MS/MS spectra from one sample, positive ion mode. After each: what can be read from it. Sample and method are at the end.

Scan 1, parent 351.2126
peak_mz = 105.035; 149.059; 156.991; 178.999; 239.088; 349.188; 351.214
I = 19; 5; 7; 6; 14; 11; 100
ann = C7H5O+; -; -; -; C10H16NaO5+; -; precursor
What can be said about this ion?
Ion formula probably C18H32NaO5+. Another ion of the same compound would help confirm this. It comes off at 434 s.

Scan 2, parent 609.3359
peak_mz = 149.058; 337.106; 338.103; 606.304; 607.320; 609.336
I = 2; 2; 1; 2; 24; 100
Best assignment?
Ion formula probably C34H50NaO8+. Another ion of the same compound would help confirm this. It comes off at 454 s.

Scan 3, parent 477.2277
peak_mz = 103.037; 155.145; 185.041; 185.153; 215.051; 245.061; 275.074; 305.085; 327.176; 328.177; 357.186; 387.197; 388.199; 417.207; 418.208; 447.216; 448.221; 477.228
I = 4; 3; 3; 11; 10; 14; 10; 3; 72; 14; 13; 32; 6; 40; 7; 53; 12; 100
ann = -; C10H19O+; -; C11H21O2+; -; -; C9H16NaO8+; C10H18NaO9+; C15H28NaO6+; -; C16H30NaO7+; C17H32NaO8+ (C3H6O3 lost); -; C18H34NaO9+ (C2H4O2 lost); -; C19H36NaO10+ (CH2O lost); -; precursor
What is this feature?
Ion formula probably C20H38NaO11+. It comes off at 412 s.

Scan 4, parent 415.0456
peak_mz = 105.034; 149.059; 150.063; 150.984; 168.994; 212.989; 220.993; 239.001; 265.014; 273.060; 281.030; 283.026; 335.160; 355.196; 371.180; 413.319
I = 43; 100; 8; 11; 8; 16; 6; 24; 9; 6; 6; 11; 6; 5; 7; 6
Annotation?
Candidate ion formulas, none certain: C15H15N2O10S+, score 0.08. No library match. It comes off at 431 s.

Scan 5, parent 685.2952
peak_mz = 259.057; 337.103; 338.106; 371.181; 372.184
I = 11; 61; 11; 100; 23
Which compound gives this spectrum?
Candidate ion formulas, none certain: C29H49O18+, score 0.09. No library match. It comes off at 443 s.

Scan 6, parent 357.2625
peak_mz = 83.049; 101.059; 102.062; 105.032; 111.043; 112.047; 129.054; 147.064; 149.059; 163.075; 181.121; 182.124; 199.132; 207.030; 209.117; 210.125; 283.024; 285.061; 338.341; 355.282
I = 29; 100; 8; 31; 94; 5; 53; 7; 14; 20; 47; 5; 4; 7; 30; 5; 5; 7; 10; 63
ann = C5H7O+; C5H9O2+; -; C7H5O+; C6H7O2+; -; C6H9O3+; C6H11O4+; C9H9O2+; C10H11O2+; C11H17O2+; -; C11H19O3+; -; -; -; -; -; -; -
Which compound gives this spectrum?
Likely formula C20H36O5 ([M+H]+, ion C20H37O5+). It comes off at 469 s.

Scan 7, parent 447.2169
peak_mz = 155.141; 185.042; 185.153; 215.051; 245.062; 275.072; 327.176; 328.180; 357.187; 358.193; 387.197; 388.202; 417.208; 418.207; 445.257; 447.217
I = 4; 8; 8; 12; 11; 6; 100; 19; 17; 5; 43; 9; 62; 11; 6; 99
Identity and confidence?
Precursor loses CH2O to 417.208, C2H4O2 to 387.197. Candidate ion formulas, none certain: C24H32KN4O2+, score 0.68. If right, neutral C24H32N4O2, [M+K]+. Under C24H32KN4O2+: fragments: 417.208 C23H30KN4O+, 387.197 C22H28KN4+, 327.176 C19H28KO2+, 275.072 C14H12KN4+, 245.062 C17H9O2+, 185.153 C11H21O2+, 185.042 C4H10KN4O2+. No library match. It comes off at 410 s.

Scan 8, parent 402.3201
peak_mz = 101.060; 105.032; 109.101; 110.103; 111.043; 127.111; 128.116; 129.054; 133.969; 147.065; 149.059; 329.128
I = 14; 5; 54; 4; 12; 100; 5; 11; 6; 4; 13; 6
ann = C5H9O2+; C7H5O+; C8H13+; -; C6H7O2+; C8H15O+; -; C6H9O3+; -; C6H11O4+; C9H9O2+; -
Which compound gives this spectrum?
Likely formula C22H40O5 ([M+NH4]+, ion C22H44NO5+). It comes off at 472 s.

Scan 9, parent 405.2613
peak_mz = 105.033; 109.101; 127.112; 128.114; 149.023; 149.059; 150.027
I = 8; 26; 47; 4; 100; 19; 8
ann = C7H5O+; C8H13+; C8H15O+; -; C8H5O3+; C9H9O2+; -
Identity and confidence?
Ion formula probably C24H37O5+. Another ion of the same compound would help confirm this. It comes off at 475 s.

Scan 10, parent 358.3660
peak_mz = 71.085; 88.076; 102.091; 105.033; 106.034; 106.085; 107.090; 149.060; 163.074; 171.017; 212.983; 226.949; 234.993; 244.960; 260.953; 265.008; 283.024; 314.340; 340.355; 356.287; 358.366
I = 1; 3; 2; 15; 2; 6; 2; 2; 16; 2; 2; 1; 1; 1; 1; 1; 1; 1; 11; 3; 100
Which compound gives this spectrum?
Ion formula C22H48NO2+; adduct and structure open. It comes off at 456 s.

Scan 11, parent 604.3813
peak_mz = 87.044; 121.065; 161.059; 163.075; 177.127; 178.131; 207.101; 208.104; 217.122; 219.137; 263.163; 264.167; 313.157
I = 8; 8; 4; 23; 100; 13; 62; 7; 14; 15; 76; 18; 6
ann = C4H7O2+; C8H9O+; C10H9O2+; C10H11O2+; C12H17O+ (piece *Cc1cc(C)c(O)c(C(C)(C)C)c1); -; C12H15O3+; -; C14H17O2+; C14H19O2+ (piece *C(=O)CCc1cc(C)c(O)c(C(C)(C)C)c1); C16H23O3+ (piece *CCOC(=O)CCc1cc(C)c(O)c(C(C)(C)C)c1); -; C23H21O+
What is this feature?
Likely Cc1cc(CCC(=O)OCCOCCOCCOC(=O)CCc2cc(C)c(O)c(C(C)(C)C)c2)cc(C(C)(C)C)c1O (C34H50O8, [M+NH4]+). Class: Benzene and substituted derivatives. It comes off at 451 s.
Ranked candidates for C34H50O8 [M+NH4]+: Cc1cc(CCC(=O)OCCOCCOCCOC(=O)CCc2cc(C)c(O)c(C(C)(C)C)c2)cc(C(C)(C)C)c1O, p=84%; not listed, p=16%

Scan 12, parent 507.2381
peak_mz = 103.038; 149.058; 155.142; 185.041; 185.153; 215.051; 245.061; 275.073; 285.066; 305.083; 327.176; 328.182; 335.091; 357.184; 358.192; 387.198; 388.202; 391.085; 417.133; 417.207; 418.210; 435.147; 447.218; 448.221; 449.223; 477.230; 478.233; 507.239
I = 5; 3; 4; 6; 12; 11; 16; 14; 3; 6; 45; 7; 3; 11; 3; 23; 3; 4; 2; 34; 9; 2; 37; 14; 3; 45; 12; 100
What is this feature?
Precursor loses CH2O to 477.230, C2H4O2 to 447.218, C6H12O6 to 327.176. Small ions: 103.038 C4H7O3+. Candidate ion formulas, none certain: C30H35O7+, score 0.24. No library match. It comes off at 414 s.

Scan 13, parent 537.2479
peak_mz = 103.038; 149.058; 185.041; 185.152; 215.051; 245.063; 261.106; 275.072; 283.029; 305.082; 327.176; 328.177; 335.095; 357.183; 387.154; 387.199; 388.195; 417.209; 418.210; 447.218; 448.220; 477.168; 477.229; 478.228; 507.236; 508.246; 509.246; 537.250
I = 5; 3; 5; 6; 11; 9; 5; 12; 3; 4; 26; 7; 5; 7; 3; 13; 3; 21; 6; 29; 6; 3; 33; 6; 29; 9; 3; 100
ann = C4H7O3+; -; -; C11H21O2+; -; -; -; -; -; C10H18NaO9+; C15H28NaO6+; -; C11H20NaO10+; -; C14H27O12+; -; -; -; -; C19H36NaO10+ (C3H6O3 lost); -; -; C20H38NaO11+ (C2H4O2 lost); -; C21H40NaO12+ (CH2O lost); -; -; precursor
What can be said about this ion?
Ion formula probably C22H42NaO13+. It comes off at 417 s.

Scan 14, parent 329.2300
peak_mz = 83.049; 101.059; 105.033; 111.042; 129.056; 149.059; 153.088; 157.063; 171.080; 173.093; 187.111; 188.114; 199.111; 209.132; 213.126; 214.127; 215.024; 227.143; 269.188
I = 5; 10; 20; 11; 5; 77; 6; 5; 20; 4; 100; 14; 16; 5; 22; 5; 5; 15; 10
ann = C5H7O+; C5H9O2+; C7H5O+; C6H7O2+; C6H9O3+; C9H9O2+; -; -; C12H11O+; -; -; -; -; -; C15H17O+; -; -; C16H19O+; -
Identity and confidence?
Ion formula probably C18H33O5+. This scan alone may not settle the call. It comes off at 435 s.

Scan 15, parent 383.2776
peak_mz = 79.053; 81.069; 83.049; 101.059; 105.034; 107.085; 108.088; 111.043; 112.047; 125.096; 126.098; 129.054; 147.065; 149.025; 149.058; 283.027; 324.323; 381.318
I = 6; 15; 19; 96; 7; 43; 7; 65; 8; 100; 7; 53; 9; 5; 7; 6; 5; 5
ann = C6H7+; C6H9+; C5H7O+; C5H9O2+; C7H5O+; C8H11+; -; C6H7O2+; -; C8H13O+; -; C6H9O3+; C6H11O4+; C8H5O3+; C9H9O2+; -; -; -
Annotation?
Likely formula C22H38O5 ([M+H]+, ion C22H39O5+). It comes off at 423 s.

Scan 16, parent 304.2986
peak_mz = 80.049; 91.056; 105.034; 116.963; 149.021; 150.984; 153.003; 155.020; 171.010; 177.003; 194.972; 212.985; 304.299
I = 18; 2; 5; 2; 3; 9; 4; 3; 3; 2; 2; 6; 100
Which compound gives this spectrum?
Ion formula C21H38N+; adduct and structure open. This scan alone may not settle the call. It comes off at 463 s.

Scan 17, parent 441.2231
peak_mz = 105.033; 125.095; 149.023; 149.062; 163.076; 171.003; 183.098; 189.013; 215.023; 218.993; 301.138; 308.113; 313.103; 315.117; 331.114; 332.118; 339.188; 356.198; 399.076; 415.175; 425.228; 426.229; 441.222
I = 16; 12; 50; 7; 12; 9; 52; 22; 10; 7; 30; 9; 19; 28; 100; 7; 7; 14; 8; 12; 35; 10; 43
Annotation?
Candidate ion formulas, none certain: C21H33N2O8+, score 0.10. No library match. It comes off at 433 s.

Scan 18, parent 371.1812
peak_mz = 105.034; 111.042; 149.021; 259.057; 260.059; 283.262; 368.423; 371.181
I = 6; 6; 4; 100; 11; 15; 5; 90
ann = C7H5O+; C4H8NaO2+; C6H6NaO3+; C12H12NaO5+; -; -; -; precursor
Best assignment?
Ion formula probably C20H28NaO5+. It comes off at 442 s.

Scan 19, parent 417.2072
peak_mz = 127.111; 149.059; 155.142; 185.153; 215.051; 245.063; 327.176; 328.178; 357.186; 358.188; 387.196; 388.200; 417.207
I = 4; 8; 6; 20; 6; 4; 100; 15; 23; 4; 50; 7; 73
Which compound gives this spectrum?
Precursor loses CH2O to 387.196, C2H4O2 to 357.186. Formula: undetermined. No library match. It comes off at 408 s.

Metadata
Mass spectrometer: maXis
Run type: blank
Method: C18 RP-UPLC maXis Impact positive mode
